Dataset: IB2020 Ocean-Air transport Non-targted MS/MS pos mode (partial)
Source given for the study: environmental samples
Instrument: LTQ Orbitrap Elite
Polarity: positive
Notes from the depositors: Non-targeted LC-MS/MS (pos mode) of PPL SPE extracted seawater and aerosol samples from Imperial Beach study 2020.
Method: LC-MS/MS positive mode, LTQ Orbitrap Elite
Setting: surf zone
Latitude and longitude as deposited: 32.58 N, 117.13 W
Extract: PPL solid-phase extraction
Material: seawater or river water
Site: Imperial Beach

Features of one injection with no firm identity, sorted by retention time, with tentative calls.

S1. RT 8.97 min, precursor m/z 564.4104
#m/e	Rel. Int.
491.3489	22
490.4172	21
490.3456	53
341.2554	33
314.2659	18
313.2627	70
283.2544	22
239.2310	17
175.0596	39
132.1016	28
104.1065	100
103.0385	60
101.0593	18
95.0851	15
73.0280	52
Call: Small ions: 132.1016 C6H14NO2+, 104.1065 C5H14NO+, 103.0385 C4H7O3+, 101.0593 C5H9O2+, 95.0851 C7H11+, 73.0280 C3H5O2+. Possible markers: 104.1065 (choline). No formula scored well. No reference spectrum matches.

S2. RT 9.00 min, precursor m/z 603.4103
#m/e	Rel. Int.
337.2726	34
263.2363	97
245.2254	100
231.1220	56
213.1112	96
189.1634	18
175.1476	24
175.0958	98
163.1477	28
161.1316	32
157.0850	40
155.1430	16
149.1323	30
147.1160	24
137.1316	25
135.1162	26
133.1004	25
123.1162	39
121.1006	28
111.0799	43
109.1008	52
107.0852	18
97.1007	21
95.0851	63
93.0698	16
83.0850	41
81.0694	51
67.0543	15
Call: Formula candidates: C32H59O10+ 0.84. If right, neutral C32H58O10, [M+H]+. If C32H59O10+: main product ions: 337.2726 C21H37O3+, 263.2363 C18H31O+, 245.2254 C18H29+, 231.1220 C11H19O5+, 213.1112 C11H17O4+, 189.1634 C14H21+, 175.1476 C13H19+, 175.0958 C8H15O4+, 163.1477 C12H19+, 161.1316 C12H17+, 157.0850 C8H13O3+, 155.1430 C10H19O+, 149.1323 C11H17+, 147.1160 C11H15+, 137.1316 C10H17+, 135.1162 C10H15+, 133.1004 C10H13+, 123.1162 C9H15+, 121.1006 C9H13+, 111.0799 C7H11O+, 109.1008 C8H13+, 107.0852 C8H11+, 97.1007 C7H13+, 95.0851 C7H11+, 93.0698 C7H9+, 83.0850 C6H11+, 81.0694 C6H9+, 67.0543 C5H7+. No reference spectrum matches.

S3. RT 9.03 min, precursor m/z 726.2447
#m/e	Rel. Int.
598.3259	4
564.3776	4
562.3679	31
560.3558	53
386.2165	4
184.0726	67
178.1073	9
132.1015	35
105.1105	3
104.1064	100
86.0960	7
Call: Small ions: 132.1015 C6H14NO2+, 104.1064 C5H14NO+, 86.0960 C5H12N+. Possible markers: 104.1064 (choline). No formula scored well. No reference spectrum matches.
